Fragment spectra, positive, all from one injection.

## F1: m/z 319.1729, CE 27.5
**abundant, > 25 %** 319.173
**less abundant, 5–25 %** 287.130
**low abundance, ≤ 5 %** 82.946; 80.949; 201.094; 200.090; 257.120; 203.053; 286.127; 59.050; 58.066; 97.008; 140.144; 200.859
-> Tentative composition C13H28NaO7+. This ion alone may not settle the call. Elutes at 0.9 min.

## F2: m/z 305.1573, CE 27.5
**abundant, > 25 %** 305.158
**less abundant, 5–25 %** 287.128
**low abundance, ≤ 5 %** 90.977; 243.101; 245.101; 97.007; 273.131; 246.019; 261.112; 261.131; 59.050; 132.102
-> Composition C12H26NaO7+; not identified further. Elutes at 0.9 min.

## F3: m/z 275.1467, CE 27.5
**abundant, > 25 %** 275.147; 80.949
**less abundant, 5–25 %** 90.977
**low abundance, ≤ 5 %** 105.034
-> Tentative composition C11H24NaO6+. This ion alone may not settle the call. The spectrum may be mixed. Elutes at 0.8 min.

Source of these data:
Organism: Homo sapiens
MS platform: Thermo Q Exactive Orbitrap
Preparation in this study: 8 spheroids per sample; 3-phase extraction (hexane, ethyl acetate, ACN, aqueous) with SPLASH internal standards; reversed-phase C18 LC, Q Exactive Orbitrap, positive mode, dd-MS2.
Sample metadata: method: ACN phase; reversed phase C18; positive mode; material: Adipocyte spheroids; treatment: adipogenic differentiation cocktail; time: day 19; extract: ACN phase; strain: TERT-hWA
Dataset: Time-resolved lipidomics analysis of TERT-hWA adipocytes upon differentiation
